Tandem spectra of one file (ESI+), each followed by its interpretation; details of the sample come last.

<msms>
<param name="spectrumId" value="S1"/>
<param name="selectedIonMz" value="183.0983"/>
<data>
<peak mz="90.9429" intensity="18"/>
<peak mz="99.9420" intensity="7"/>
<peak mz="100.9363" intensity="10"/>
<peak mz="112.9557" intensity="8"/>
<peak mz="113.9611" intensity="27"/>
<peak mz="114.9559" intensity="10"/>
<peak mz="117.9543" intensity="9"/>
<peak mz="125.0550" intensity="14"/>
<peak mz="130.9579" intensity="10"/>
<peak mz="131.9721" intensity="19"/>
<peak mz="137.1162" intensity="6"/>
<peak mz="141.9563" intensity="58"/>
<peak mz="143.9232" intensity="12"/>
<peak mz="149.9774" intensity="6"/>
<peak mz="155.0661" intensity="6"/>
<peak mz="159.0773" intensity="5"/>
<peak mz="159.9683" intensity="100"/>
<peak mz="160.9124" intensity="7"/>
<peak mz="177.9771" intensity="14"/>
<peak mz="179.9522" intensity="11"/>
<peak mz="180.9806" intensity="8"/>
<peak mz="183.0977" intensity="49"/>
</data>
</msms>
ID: Likely inorganic or metal-containing ion. It comes off at 86 s.

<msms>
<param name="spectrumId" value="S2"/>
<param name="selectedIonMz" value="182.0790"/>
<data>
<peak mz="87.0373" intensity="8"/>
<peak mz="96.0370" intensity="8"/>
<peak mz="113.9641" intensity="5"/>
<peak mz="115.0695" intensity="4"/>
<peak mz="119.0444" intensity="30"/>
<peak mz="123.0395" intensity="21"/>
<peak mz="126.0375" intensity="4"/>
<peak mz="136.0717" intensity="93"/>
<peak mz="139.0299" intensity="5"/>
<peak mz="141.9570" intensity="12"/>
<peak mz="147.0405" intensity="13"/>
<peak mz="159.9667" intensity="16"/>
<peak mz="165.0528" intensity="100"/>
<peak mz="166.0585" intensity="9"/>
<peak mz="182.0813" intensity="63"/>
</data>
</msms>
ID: Tentative composition C9H12NO3+. This scan alone may not settle the call. It comes off at 20 s.

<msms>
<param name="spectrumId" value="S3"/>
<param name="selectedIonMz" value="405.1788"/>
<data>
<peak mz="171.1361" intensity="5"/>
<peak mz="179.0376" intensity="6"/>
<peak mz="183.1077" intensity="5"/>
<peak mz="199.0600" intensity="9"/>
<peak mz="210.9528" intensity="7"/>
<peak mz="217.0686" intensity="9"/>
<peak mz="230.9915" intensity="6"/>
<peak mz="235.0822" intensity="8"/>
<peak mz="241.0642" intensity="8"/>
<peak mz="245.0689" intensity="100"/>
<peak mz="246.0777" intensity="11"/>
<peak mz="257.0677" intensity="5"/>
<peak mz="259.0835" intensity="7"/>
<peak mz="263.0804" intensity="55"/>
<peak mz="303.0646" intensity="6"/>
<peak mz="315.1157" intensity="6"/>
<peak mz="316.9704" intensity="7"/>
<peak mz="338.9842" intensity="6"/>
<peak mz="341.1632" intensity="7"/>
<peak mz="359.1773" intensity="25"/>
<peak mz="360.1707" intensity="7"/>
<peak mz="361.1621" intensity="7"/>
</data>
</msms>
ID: Tentative composition C24H25N2O4+. This scan alone may not settle the call. It comes off at 90 s.
Assigned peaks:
- m/z 359.1773 C23H23N2O2+ loss of CH2O2
- m/z 341.1632 C23H21N2O+ loss of CH2O2 + H2O
- m/z 303.0646 C19H11O4+
- m/z 263.0804 C16H11N2O2+
- m/z 259.0835 C17H11N2O+
- m/z 245.0689 C16H9N2O+

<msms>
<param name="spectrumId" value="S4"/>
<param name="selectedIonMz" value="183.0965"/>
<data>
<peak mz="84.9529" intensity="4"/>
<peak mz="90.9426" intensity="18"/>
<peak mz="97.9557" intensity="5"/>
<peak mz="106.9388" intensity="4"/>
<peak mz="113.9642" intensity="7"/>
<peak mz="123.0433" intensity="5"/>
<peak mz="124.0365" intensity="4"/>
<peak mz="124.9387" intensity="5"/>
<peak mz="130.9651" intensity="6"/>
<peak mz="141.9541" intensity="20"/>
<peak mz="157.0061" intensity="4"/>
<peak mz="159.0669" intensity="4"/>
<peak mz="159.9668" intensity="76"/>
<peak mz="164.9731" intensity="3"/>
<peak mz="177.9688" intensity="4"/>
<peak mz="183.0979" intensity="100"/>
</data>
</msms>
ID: Likely inorganic or metal-containing ion. It comes off at 87 s.

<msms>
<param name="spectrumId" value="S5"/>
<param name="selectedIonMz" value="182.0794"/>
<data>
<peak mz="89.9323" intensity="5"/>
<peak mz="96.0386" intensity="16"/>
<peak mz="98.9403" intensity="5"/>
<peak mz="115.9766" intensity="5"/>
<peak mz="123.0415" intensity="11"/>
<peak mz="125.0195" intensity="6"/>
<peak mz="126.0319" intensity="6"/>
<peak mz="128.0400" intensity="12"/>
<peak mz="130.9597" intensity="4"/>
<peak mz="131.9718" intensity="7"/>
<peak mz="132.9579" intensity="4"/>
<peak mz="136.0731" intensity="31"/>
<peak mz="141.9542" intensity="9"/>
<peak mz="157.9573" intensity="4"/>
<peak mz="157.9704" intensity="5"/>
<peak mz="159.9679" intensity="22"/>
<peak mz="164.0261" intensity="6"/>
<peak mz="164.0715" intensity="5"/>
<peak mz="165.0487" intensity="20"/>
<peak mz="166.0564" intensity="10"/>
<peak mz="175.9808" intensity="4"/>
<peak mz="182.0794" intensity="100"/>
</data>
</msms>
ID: The ion is C9H12NO3+. This scan alone may not settle the call. It comes off at 20 s.

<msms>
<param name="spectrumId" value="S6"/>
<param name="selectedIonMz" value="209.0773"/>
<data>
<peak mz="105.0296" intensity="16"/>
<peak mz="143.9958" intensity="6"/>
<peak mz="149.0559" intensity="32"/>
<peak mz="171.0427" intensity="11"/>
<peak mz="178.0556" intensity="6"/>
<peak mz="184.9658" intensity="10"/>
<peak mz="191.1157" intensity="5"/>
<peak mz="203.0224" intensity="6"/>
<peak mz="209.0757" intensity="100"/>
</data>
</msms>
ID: Tentative composition C9H14NaO4+. This scan alone may not settle the call. It comes off at 70 s.
Assigned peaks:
- m/z 209.0757 precursor
- m/z 149.0559 C7H10NaO2+ loss of C2H4O2
- m/z 105.0296 C5H6NaO+

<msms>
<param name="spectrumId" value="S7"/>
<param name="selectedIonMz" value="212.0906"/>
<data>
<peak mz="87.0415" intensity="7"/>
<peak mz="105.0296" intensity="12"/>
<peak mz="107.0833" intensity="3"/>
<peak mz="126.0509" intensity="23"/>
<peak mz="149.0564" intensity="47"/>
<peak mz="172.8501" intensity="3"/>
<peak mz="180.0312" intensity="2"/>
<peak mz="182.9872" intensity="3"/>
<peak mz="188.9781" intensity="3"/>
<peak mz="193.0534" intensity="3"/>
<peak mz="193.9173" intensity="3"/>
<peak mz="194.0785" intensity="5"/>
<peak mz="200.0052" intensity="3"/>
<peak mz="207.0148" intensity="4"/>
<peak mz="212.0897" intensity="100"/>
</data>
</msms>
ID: Likely formula C10H10O4 ([M+NH4]+, ion C10H14NO4+). It comes off at 30 s.

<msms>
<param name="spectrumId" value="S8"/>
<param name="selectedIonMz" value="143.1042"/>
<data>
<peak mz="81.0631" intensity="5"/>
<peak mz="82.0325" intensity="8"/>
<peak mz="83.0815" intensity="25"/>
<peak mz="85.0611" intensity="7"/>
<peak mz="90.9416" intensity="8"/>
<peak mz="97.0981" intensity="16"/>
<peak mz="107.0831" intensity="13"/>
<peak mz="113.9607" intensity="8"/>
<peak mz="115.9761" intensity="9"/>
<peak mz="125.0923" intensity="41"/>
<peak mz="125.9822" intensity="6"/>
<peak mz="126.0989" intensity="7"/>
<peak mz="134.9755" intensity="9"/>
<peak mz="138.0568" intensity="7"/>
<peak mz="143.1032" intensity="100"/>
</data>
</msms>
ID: Tentative composition C6H16NaO2+. Another ion of the same compound would help confirm this. It comes off at 88 s.

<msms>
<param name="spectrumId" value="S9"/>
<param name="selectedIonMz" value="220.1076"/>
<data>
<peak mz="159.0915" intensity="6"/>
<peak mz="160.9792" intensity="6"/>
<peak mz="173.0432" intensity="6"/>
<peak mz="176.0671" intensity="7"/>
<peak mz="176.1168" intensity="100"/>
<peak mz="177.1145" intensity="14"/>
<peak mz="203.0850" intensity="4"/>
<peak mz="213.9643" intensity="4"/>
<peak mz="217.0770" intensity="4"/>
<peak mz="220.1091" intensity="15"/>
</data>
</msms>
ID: Candidate ion formulas, none certain: C11H14N3O2+ 0.74. The first would be C11H13N3O2 as [M+H]+. Assuming C11H14N3O2+: fragments: 176.1168 C10H14N3+, 159.0915 C10H11N2+. Precursor loses CO2 to 176.1168. It comes off at 43 s.

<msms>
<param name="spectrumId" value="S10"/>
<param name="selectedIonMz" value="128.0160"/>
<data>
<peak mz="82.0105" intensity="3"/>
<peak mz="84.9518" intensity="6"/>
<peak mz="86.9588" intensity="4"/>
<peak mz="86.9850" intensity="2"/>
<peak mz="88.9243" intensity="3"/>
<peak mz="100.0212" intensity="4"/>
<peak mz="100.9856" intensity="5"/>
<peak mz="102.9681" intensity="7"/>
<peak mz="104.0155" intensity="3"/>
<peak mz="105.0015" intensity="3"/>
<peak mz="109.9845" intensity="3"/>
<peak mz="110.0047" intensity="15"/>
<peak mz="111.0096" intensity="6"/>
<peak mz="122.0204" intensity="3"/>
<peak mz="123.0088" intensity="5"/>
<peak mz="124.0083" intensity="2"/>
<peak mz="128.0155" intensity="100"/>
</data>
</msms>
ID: The ion is C5H6NOS+. This scan alone may not settle the call. It comes off at 11 s.

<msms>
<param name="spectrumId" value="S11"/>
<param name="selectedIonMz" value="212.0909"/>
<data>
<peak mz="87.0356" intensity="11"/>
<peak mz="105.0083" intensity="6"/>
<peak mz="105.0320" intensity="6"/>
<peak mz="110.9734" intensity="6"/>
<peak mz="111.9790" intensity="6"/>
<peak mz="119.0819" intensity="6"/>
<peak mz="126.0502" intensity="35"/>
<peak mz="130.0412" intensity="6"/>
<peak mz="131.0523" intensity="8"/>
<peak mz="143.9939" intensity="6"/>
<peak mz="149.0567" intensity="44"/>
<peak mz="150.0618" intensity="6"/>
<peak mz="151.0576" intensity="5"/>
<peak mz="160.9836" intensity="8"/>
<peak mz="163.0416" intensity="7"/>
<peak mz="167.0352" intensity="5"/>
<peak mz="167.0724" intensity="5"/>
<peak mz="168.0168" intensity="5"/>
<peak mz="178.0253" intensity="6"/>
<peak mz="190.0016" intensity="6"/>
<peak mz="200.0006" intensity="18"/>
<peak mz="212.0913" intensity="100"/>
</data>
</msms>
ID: Tentative composition C10H14NO4+. This scan alone may not settle the call. It comes off at 31 s.

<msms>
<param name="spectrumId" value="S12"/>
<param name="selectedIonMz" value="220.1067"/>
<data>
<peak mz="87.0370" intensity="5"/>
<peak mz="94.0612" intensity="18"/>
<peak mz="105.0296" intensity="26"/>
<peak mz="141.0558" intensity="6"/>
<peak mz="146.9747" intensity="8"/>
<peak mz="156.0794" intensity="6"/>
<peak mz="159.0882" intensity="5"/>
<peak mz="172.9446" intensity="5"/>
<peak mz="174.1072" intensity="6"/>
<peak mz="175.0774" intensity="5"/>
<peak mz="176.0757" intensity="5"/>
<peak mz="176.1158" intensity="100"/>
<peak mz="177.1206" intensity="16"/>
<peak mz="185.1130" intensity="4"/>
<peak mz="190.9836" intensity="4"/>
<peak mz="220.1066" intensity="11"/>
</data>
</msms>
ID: Candidate ion formulas, none certain: C11H14N3O2+ 0.13. Precursor loses CO2 to 176.1158. It comes off at 42 s.

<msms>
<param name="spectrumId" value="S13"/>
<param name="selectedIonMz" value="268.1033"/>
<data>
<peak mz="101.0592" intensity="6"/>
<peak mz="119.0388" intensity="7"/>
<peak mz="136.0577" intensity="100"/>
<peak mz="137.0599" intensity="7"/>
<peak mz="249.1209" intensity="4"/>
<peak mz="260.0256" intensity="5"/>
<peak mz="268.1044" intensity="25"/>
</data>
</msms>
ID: Likely Adenosine, Nc1ncnc2c1ncn2C1OC(CO)C(O)C1O (C10H13N5O4, [M+H]+). It comes off at 23 s.
Assigned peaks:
- m/z 268.1044 precursor
- m/z 101.0592 C5H9O2+
Structure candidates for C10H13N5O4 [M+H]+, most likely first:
- 0.72 Adenosine, Nc1ncnc2c1ncn2C1OC(CO)C(O)C1O
- 0.28 something else

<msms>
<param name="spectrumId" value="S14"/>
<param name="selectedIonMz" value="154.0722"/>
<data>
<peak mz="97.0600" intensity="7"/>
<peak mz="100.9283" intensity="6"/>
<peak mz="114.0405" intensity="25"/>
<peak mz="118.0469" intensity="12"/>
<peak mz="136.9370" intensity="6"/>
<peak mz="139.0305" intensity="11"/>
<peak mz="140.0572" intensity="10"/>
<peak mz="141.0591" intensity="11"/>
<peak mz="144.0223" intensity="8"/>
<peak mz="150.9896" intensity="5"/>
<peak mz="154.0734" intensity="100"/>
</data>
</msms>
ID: Tentative composition C5H8N5O+. It comes off at 79 s.

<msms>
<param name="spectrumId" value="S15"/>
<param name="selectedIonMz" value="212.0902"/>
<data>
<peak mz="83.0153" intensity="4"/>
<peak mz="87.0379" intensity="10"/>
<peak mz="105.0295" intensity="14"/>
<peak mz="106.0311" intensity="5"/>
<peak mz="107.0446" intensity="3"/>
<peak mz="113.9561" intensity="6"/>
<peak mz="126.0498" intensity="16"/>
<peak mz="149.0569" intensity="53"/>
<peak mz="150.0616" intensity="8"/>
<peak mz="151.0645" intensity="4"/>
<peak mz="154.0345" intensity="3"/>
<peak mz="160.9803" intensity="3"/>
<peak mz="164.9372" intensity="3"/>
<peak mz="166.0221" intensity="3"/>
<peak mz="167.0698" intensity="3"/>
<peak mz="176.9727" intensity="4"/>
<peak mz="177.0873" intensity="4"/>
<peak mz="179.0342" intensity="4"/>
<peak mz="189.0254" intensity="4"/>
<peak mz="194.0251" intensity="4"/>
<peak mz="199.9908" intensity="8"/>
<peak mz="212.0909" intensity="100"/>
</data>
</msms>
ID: Likely formula C10H10O4 ([M+NH4]+, ion C10H14NO4+). It comes off at 30 s.

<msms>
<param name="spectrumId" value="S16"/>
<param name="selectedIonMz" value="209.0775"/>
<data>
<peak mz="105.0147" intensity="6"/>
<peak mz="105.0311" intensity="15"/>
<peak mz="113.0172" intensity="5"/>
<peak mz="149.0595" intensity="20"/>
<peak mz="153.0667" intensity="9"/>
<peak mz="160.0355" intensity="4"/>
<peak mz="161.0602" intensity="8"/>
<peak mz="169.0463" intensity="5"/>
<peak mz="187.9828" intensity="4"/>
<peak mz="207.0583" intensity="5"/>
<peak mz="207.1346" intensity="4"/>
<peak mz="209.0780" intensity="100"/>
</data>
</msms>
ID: Tentative composition C9H14NaO4+. This scan alone may not settle the call. It comes off at 69 s.

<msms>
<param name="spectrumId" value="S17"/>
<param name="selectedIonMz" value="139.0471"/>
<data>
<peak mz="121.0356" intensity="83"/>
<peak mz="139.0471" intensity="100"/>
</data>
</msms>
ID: Tentative composition C4H8N2NaO2+. It comes off at 16 s.
Assigned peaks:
- m/z 139.0471 precursor
- m/z 121.0356 C4H6N2NaO+ loss of H2O

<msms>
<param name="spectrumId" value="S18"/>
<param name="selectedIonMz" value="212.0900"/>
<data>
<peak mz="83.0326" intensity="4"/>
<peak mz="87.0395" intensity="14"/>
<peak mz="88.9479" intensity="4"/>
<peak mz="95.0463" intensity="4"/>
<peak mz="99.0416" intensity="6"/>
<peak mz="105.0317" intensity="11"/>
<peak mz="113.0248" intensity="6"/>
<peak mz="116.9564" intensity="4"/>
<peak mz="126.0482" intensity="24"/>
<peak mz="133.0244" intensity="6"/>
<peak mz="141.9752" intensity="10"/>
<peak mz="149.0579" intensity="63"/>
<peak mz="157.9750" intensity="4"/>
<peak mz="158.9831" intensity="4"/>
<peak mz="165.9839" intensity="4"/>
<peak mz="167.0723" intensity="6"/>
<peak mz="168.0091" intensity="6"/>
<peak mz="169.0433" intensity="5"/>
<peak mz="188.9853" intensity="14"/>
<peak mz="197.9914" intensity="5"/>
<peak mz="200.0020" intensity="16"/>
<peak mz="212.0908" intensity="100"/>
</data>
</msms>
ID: Tentative composition C10H14NO4+. This scan alone may not settle the call. It comes off at 32 s.

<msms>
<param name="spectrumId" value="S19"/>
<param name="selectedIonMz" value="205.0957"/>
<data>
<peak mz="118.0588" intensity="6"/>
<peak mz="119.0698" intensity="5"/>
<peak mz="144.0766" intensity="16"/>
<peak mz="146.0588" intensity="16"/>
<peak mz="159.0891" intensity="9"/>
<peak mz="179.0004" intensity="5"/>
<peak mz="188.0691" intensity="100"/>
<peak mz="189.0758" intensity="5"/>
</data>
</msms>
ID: Likely Tryptophan, NC(Cc1c[nH]c2ccccc12)C(=O)O (C11H12N2O2, [M+H]+). Likely class: Indoles and derivatives. This scan alone may not settle the call. It comes off at 83 s.
Assigned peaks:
- m/z 188.0691 C11H10NO2+ loss of NH3
- m/z 146.0588 C9H8NO+ loss of C2H5NO
Structure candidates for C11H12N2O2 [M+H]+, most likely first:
- 0.87 Tryptophan, NC(Cc1c[nH]c2ccccc12)C(=O)O
- 0.13 something else

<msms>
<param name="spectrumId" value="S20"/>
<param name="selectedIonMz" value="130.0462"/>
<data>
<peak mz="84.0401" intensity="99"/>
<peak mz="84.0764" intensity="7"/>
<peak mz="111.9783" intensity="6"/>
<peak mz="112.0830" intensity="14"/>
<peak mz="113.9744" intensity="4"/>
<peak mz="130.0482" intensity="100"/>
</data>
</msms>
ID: Tentative composition C3H9NNaO3+. This scan alone may not settle the call. It comes off at 16 s.
Assigned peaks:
- m/z 130.0482 precursor
- m/z 84.0401 C2H7NNaO+ loss of CH2O2

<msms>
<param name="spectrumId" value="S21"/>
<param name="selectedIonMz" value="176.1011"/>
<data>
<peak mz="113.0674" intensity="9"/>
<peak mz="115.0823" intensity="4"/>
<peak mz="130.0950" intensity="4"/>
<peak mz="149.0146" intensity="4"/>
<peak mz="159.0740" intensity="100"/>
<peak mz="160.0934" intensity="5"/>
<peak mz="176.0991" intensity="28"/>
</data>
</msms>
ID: Tentative composition C6H14N3O3+. This scan alone may not settle the call. It comes off at 14 s.

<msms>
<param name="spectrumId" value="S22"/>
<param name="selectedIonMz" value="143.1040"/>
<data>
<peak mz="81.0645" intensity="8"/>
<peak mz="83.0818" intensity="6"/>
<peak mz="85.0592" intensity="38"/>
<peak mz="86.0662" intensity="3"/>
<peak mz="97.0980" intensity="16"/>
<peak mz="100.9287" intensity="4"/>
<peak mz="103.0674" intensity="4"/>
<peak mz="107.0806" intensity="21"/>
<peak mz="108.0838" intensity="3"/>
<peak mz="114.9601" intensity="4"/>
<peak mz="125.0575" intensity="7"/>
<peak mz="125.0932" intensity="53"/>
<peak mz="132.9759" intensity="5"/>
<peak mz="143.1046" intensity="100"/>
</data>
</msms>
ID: Tentative composition C6H16NaO2+. Another ion of the same compound would help confirm this. It comes off at 89 s.

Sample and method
Species: Homo sapiens
Mass spectrometer: maXis
Material: skin
Clinical group: healthy
Study: DrugMetabolism
Keywords: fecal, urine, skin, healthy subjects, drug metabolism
